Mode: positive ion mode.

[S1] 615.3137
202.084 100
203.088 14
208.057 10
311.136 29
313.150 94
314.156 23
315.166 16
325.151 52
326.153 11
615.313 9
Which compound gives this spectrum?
[M+Na]+ of C33H44N4O6; best candidate, uncertain: Urobilinogen, CCC1=C(C)C(Cc2[nH]c(Cc3[nH]c(CC4NC(=O)C(C)=C4CC)c(C)c3CCC(=O)O)c(CCC(=O)O)c2C)NC1=O. Class: Tetrapyrroles and derivatives. Estimated probability 0.54. Retention 5.5 min.
Peaks:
  m/z 615.313 C33H44N4NaO6+ precursor
  m/z 208.057 C5H10N3O6+
Structure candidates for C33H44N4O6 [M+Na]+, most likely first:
  Urobilinogen, CCC1=C(C)C(Cc2[nH]c(Cc3[nH]c(CC4NC(=O)C(C)=C4CC)c(C)c3CCC(=O)O)c(CCC(=O)O)c2C)NC1=O (0.54)
  CCC1=C(C)C(Cc2[nH]c(Cc3[nH]c(CC4NC(=O)C(CC)=C4C)c(C)c3CCC(=O)O)c(CCC(=O)O)c2C)NC1=O (0.16)
  something else (0.30)

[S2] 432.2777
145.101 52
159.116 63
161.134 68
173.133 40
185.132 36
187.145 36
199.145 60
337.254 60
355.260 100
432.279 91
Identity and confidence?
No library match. No formula scored well. Fragments with one fitting formula: 173.133 C13H17+, 161.134 C12H17+. Retention 5.2 min.

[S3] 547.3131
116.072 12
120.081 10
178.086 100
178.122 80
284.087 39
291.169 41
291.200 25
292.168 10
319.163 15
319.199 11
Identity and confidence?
Ion C28H43N4O7+, likely [M+H]+ of C28H42N4O7; structure open. A better scan would help confirm this. Estimated probability 0.88. Retention 4.1 min.
Peaks:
  m/z 319.199 C13H27N4O5+
  m/z 284.087 C11H14N3O6+
  m/z 178.086 C10H12NO2+
  m/z 120.081 C8H10N+
  m/z 116.072 C5H10NO2+

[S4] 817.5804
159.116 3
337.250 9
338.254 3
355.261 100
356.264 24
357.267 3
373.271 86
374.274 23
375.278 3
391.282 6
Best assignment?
Ion formula C48H81O10+; adduct and structure open. A better scan would help confirm this. Retention 5.0 min.

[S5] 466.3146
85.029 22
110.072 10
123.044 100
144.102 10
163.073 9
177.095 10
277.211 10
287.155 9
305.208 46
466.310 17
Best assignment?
Best ion formula, uncertain: C26H44NO6+. Estimated probability 0.80. Retention 5.3 min.
Peaks:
  m/z 144.102 C7H14NO2+
  m/z 123.044 C7H7O2+
  m/z 85.029 C4H5O2+

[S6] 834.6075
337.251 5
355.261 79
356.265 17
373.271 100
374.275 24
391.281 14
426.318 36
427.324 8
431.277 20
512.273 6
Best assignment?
Ion formula C48H84NO10+; adduct and structure open. Retention 5.0 min.

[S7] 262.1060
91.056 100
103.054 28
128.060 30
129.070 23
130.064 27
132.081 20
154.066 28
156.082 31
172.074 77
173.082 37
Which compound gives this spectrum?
Ion C14H16NO4+, likely [M+H]+ of C14H15NO4; structure open. A better scan would help confirm this. Estimated probability 0.85. Retention 4.1 min.
Peaks:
  m/z 173.082 C8H13O4+ (loss of C6H3N)
  m/z 156.082 C11H10N+ (loss of C3H6O4)
  m/z 154.066 C11H8N+ (loss of C3H8O4)
  m/z 132.081 C9H10N+ (loss of C5H6O4)
  m/z 129.070 C10H9+ (loss of C4H7NO4)
  m/z 103.054 C8H7+ (loss of C6H9NO4)
  m/z 91.056 C7H7+ (loss of C7H9NO4)

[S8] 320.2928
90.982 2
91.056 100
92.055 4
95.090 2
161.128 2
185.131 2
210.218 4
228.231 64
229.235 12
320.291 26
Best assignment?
Best ion formula, uncertain: C21H38NO+. A better scan would help confirm this. Estimated probability 0.86. Retention 4.9 min.
Peaks:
  m/z 91.056 C7H7+

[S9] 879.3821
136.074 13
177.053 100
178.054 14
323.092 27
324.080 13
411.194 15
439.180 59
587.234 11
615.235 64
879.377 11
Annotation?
Best ion formula, uncertain: C48H55N4O12+. A better scan would help confirm this. Estimated probability 0.72. Retention 4.7 min.

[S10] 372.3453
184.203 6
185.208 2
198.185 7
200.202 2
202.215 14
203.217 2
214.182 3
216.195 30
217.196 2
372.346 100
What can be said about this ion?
Best ion formula, uncertain: C22H46NO3+. Estimated probability 0.81. Retention 4.7 min.
Peaks:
  m/z 372.346 C22H46NO3+ precursor
  m/z 216.195 C12H26NO2+ (loss of C10H20O)
  m/z 214.182 C12H24NO2+ (loss of C10H22O)
  m/z 200.202 C12H26NO+ (loss of C10H20O2)
  m/z 198.185 C12H24NO+ (loss of C10H22O2)

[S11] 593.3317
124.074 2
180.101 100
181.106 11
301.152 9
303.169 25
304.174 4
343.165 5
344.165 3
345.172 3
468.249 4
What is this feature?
[M+H]+ of C33H44N4O6; best candidate, uncertain: Urobilinogen, CCC1=C(C)C(Cc2[nH]c(Cc3[nH]c(CC4NC(=O)C(C)=C4CC)c(C)c3CCC(=O)O)c(CCC(=O)O)c2C)NC1=O. Estimated probability 0.63. Retention 5.5 min.
Peaks:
  m/z 468.249 C26H34N3O5+ (loss of C7H11NO)
  m/z 343.165 C19H23N2O4+
  m/z 301.152 C12H21N4O5+
Structure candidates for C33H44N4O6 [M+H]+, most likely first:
  Urobilinogen, CCC1=C(C)C(Cc2[nH]c(Cc3[nH]c(CC4NC(=O)C(C)=C4CC)c(C)c3CCC(=O)O)c(CCC(=O)O)c2C)NC1=O (0.63)
  CCC1=C(C)C(Cc2[nH]c(Cc3[nH]c(CC4NC(=O)C(CC)=C4C)c(C)c3CCC(=O)O)c(CCC(=O)O)c2C)NC1=O (0.06)
  something else (0.31)

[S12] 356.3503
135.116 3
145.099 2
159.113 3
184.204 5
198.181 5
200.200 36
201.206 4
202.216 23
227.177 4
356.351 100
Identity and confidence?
Best ion formula, uncertain: C22H46NO2+. A better scan would help confirm this. Estimated probability 0.87. Retention 4.9 min.
Peaks:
  m/z 356.351 C22H46NO2+ precursor
  m/z 202.216 C12H28NO+ (loss of C10H18O)
  m/z 200.200 C12H26NO+ (loss of C10H20O)
  m/z 135.116 C10H15+

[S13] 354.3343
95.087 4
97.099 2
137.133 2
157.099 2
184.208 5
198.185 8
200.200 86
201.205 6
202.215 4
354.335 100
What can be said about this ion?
Ion formula C22H44NO2+; adduct and structure open. A better scan would help confirm this. Estimated probability 0.92. Retention 4.9 min.
Peaks:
  m/z 354.335 C22H44NO2+ precursor
  m/z 200.200 C12H26NO+ (loss of C10H18O)
  m/z 198.185 C12H24NO+ (loss of C10H20O)
  m/z 184.208 C12H26N+ (loss of C10H18O2)

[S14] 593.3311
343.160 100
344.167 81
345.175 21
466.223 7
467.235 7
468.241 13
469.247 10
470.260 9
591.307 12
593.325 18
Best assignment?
Best ion formula, uncertain: C33H45N4O6+. Class: Tetrapyrroles and derivatives. Estimated probability 0.56. Retention 4.9 min.
Peaks:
  m/z 468.241 C27H34NO6+ (loss of C6H11N3)
  m/z 467.235 C30H31N2O3+ (loss of C3H14N2O3)
  m/z 466.223 C27H32NO6+ (loss of C6H13N3)
  m/z 345.175 C14H25N4O6+
  m/z 344.167 C23H22NO2+
  m/z 343.160 C14H23N4O6+
Structure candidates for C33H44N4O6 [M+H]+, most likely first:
  Urobilinogen, CCC1=C(C)C(Cc2[nH]c(Cc3[nH]c(CC4NC(=O)C(C)=C4CC)c(C)c3CCC(=O)O)c(CCC(=O)O)c2C)NC1=O (0.46)
  something else (0.54)

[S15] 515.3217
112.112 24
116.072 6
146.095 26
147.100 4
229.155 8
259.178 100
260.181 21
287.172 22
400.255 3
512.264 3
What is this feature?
Ion C28H43N4O5+, likely [M+H]+ of C28H42N4O5; structure open. Estimated probability 0.83. Retention 5.0 min.
Peaks:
  m/z 287.172 C12H23N4O4+
  m/z 259.178 C11H23N4O3+
  m/z 229.155 C11H21N2O3+
  m/z 116.072 C5H10NO2+
  m/z 112.112 C7H14N+

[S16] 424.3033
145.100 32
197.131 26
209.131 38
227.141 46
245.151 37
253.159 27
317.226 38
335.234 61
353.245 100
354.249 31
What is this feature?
Ion formula C24H42NO5+; adduct and structure open. A better scan would help confirm this. Retention 5.1 min.

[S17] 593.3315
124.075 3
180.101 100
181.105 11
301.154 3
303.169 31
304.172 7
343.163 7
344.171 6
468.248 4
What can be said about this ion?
[M+H]+ of C33H44N4O6; best candidate, uncertain: Urobilinogen, CCC1=C(C)C(Cc2[nH]c(Cc3[nH]c(CC4NC(=O)C(C)=C4CC)c(C)c3CCC(=O)O)c(CCC(=O)O)c2C)NC1=O. Class: Tetrapyrroles and derivatives. Estimated probability 0.65. Retention 5.6 min.
Peaks:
  m/z 468.248 C26H34N3O5+ (loss of C7H11NO)
  m/z 343.163 C14H23N4O6+
  m/z 180.101 C10H14NO2+
Structure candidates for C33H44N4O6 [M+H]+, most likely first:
  Urobilinogen, CCC1=C(C)C(Cc2[nH]c(Cc3[nH]c(CC4NC(=O)C(C)=C4CC)c(C)c3CCC(=O)O)c(CCC(=O)O)c2C)NC1=O (0.65)
  CCC1=C(C)C(Cc2[nH]c(Cc3[nH]c(CC4NC(=O)C(CC)=C4C)c(C)c3CCC(=O)O)c(CCC(=O)O)c2C)NC1=O (0.06)
  something else (0.29)

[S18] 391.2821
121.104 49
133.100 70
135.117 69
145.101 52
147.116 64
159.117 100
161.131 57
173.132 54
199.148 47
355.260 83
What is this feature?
Ion formula C24H39O4+; adduct and structure open. Retention 5.0 min.

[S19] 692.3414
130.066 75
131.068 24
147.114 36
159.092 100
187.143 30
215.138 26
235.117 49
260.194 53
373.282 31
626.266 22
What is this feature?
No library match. No formula scored well. Fragments with one fitting formula: 159.092 C10H11N2+, 130.066 C9H8N+. Retention 4.1 min.

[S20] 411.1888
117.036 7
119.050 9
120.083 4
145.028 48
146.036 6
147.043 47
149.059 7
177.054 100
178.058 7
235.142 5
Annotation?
[M+H]+ of C23H26N2O5, probably COc1cc(C=CC(=O)NCCCCNC(=O)C=Cc2ccc(O)cc2)ccc1O. Class: Cinnamic acids and derivatives. Estimated probability 0.76. Retention 4.3 min.
Peaks:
  m/z 177.054 C10H9O3+ feruloyl acylium
  m/z 149.059 C9H9O2+
  m/z 147.043 C9H7O2+ coumaroyl acylium
  m/z 145.028 C9H5O2+
  m/z 119.050 C8H7O+ (piece *C=Cc1ccc(O)cc1)
Structure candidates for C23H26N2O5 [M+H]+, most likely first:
  COc1cc(C=CC(=O)NCCCCNC(=O)C=Cc2ccc(O)cc2)ccc1O (0.76)
  something else (0.24)

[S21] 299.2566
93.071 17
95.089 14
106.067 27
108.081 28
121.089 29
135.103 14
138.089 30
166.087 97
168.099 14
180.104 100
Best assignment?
Best ion formula, uncertain: C18H35O3+. A better scan would help confirm this. Much of the strong signal is not assigned to this ion. Retention 5.6 min.

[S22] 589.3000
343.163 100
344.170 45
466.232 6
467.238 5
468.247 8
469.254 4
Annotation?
[M+H]+ of C33H40N4O6; best candidate, uncertain: C=CC1=C(C)C(CC2=NC(=Cc3[nH]c(CC4NC(=O)C(C)=C4CC)c(C)c3CCC(=O)O)C(CCC(=O)O)=C2C)NC1=O. Estimated probability 0.55. Retention 4.4 min.
Peaks:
  m/z 468.247 C26H34N3O5+ (loss of C7H7NO)
  m/z 466.232 C26H32N3O5+ (loss of C7H9NO)
Structure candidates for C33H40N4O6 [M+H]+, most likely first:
  C=CC1=C(C)C(CC2=NC(=Cc3[nH]c(CC4NC(=O)C(C)=C4CC)c(C)c3CCC(=O)O)C(CCC(=O)O)=C2C)NC1=O (0.55)
  something else (0.45)

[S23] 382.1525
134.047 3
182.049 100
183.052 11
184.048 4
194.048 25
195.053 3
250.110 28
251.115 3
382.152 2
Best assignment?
[M+H]+ of C16H23N5O4S, probably CSc1nc(NCC=C(C)C)c2ncn(C3OC(CO)C(O)C3O)c2n1. Class: Purine nucleosides. Estimated probability 0.76. Retention 4.8 min.
Peaks:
  m/z 382.152 C16H24N5O4S+ precursor
  m/z 194.048 C6H12NO4S+ (loss of C10H12N4)
Structure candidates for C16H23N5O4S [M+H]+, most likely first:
  CSc1nc(NCC=C(C)C)c2ncn(C3OC(CO)C(O)C3O)c2n1 (0.76)
  something else (0.24)

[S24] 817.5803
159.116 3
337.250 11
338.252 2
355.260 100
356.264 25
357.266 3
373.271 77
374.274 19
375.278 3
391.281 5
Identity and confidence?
Ion formula C48H81O10+; adduct and structure open. A better scan would help confirm this. Retention 5.0 min.

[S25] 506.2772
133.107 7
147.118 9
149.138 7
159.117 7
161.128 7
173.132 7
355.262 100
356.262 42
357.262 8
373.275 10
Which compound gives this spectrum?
Ion formula C24H44NO8S+; adduct and structure open. Retention 5.1 min.

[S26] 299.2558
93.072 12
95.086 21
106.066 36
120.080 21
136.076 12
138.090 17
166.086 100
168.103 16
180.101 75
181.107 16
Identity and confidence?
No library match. No formula scored well. Fragments with one fitting formula: 95.086 C7H11+. Retention 5.6 min.

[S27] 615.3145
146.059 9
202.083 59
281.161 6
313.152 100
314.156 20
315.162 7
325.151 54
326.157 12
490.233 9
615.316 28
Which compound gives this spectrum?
[M+Na]+ of C33H44N4O6, probably Urobilinogen, CCC1=C(C)C(Cc2[nH]c(Cc3[nH]c(CC4NC(=O)C(C)=C4CC)c(C)c3CCC(=O)O)c(CCC(=O)O)c2C)NC1=O. Estimated probability 0.71. Retention 5.6 min.
Structure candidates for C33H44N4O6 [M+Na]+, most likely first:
  Urobilinogen, CCC1=C(C)C(Cc2[nH]c(Cc3[nH]c(CC4NC(=O)C(C)=C4CC)c(C)c3CCC(=O)O)c(CCC(=O)O)c2C)NC1=O (0.71)
  CCC1=C(C)C(Cc2[nH]c(Cc3[nH]c(CC4NC(=O)C(CC)=C4C)c(C)c3CCC(=O)O)c(CCC(=O)O)c2C)NC1=O (0.08)
  something else (0.21)

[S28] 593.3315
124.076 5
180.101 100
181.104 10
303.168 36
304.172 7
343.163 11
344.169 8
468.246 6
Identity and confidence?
[M+H]+ of C33H44N4O6; best candidate, uncertain: Urobilinogen, CCC1=C(C)C(Cc2[nH]c(Cc3[nH]c(CC4NC(=O)C(C)=C4CC)c(C)c3CCC(=O)O)c(CCC(=O)O)c2C)NC1=O. Estimated probability 0.65. Retention 5.6 min.
Peaks:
  m/z 343.163 C14H23N4O6+
  m/z 124.076 C7H10NO+
Structure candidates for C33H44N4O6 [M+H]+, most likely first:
  Urobilinogen, CCC1=C(C)C(Cc2[nH]c(Cc3[nH]c(CC4NC(=O)C(C)=C4CC)c(C)c3CCC(=O)O)c(CCC(=O)O)c2C)NC1=O (0.65)
  CCC1=C(C)C(Cc2[nH]c(Cc3[nH]c(CC4NC(=O)C(CC)=C4C)c(C)c3CCC(=O)O)c(CCC(=O)O)c2C)NC1=O (0.06)
  something else (0.29)

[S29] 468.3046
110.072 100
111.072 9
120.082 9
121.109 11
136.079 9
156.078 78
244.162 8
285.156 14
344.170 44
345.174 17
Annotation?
Best ion formula, uncertain: C24H42N3O6+. Class: Carboxylic acids and derivatives. Estimated probability 0.76. Retention 4.2 min.
Peaks:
  m/z 156.078 C6H10N3O2+
  m/z 120.082 C8H10N+
  m/z 110.072 C5H8N3+

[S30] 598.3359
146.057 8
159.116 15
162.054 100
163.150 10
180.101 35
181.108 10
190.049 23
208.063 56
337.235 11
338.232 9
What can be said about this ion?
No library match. No formula scored well. Retention 5.8 min.

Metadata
Sample origin: Mus musculus
Instrument: maXis 4G
Extract: methanol-water (7:3)
Material: caecum
Treatment: vehicle
Project: Bile acids gavage experiment
Tags: bile acids, mice
